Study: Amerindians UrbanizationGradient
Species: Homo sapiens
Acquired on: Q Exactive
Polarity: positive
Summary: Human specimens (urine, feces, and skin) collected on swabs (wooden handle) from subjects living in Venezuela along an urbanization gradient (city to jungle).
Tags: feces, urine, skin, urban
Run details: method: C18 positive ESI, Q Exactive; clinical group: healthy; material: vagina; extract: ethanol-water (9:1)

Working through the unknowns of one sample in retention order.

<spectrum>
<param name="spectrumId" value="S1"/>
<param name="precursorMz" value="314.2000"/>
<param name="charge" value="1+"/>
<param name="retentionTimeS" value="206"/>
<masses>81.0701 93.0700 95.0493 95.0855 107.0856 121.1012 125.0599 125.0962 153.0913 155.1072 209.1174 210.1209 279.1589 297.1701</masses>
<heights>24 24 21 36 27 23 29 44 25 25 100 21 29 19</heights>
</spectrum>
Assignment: Small ions: 107.0856 C8H11+, 95.0855 C7H11+, 93.0700 C7H9+, 81.0701 C6H9+.

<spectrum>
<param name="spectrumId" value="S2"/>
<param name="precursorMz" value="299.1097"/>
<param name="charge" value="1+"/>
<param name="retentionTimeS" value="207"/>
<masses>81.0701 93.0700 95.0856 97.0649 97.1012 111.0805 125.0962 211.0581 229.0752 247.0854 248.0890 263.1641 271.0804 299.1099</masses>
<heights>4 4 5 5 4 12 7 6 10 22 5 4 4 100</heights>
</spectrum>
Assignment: Tentative composition C12H20NaO7+. Confidence 0.90.
Peaks:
81.0701 C6H9+
93.0700 C7H9+
95.0856 C7H11+
97.0649 C6H9O+
97.1012 C7H13+
111.0805 C7H11O+
211.0581 C8H12NaO5+ (C4H8O2 lost)
271.0804 C10H16NaO7+ (C2H4 lost)
299.1099 C12H20NaO7+ precursor

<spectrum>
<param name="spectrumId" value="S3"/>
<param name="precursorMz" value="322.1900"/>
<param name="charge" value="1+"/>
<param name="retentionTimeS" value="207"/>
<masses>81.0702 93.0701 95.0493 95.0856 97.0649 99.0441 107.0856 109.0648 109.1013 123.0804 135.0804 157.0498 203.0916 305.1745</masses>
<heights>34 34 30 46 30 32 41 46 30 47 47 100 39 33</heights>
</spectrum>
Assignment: Small ions: 109.1013 C8H13+, 107.0856 C8H11+, 95.0856 C7H11+, 93.0701 C7H9+, 81.0702 C6H9+.

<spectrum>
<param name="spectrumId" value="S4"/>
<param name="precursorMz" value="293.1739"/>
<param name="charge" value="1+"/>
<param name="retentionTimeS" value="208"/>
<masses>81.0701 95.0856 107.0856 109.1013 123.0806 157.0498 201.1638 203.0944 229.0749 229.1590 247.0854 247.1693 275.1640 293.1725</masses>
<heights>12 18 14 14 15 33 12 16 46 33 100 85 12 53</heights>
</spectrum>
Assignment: Neutral losses: H2O to 275.1640, CH2O2 to 247.1693, CH2O2 + H2O to 229.1590. Small ions: 109.1013 C8H13+, 107.0856 C8H11+, 95.0856 C7H11+, 81.0701 C6H9+.

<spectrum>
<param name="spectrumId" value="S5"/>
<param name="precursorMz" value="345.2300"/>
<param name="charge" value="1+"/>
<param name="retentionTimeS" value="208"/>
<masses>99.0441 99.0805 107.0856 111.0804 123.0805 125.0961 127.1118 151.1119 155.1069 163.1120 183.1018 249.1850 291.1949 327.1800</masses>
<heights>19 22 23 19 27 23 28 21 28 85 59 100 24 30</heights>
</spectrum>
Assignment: Ion C18H33O6+, likely [M+H]+ of C18H32O6; structure open. Confidence 0.87.
Ranked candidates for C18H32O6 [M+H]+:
delta10-13-PhytoF, CCC1OC(C(O)C=CC(O)CCCCCCCC(=O)O)CC1O: 0.06
delta14-9-PhytoF, CCC(O)C=CC(O)C1CC(O)C(CCCCCCCC(=O)O)O1: 0.04
not listed: 0.90
Peaks:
99.0441 C5H7O2+
99.0805 C6H11O+
107.0856 C8H11+
111.0804 C7H11O+
127.1118 C8H15O+
151.1119 C10H15O+
155.1069 C9H15O2+
163.1120 C11H15O+
183.1018 C10H15O3+
249.1850 C16H25O2+ (C2H8O4 lost)
291.1949 C18H27O3+ (3 H2O lost)

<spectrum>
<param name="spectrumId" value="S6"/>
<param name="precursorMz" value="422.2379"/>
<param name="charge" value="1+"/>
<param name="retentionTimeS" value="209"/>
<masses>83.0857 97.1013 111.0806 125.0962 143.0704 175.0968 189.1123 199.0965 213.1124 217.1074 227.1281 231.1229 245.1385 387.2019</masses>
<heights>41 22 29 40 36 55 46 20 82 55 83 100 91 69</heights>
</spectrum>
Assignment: Tentative composition C19H36NO9+.
Peaks:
83.0857 C6H11+
97.1013 C7H13+
111.0806 C7H11O+
143.0704 C7H11O3+
175.0968 C8H15O4+
189.1123 C9H17O4+
199.0965 C10H15O4+
213.1124 C11H17O4+
217.1074 C10H17O5+
227.1281 C12H19O4+
231.1229 C11H19O5+
245.1385 C12H21O5+
387.2019 C19H31O8+ (H2O + NH3 lost)

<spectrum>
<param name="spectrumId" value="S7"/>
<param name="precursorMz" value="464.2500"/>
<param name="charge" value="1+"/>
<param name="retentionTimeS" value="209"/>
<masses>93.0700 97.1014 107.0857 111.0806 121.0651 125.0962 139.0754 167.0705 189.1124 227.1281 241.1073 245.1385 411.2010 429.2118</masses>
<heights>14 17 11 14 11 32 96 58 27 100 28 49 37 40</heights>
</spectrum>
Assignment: Tentative composition C21H38NO10+.
Peaks:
93.0700 C7H9+
97.1014 C7H13+
107.0857 C8H11+
111.0806 C7H11O+
121.0651 C8H9O+
139.0754 C8H11O2+
167.0705 C9H11O3+
189.1124 C9H17O4+
227.1281 C12H19O4+
241.1073 C12H17O5+
245.1385 C12H21O5+
411.2010 C21H31O8+ (2 H2O + NH3 lost)
429.2118 C21H33O9+ (H2O + NH3 lost)

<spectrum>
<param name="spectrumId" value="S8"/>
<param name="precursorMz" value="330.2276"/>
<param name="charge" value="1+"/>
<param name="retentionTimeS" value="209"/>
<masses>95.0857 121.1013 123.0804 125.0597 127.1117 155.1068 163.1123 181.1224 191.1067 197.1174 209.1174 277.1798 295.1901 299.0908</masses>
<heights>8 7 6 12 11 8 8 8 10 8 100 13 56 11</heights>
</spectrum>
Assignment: Ion C17H32NO5+, likely [M+NH4]+ of C17H28O5; structure open. Some main peaks are unassigned, so the spectrum may be mixed.
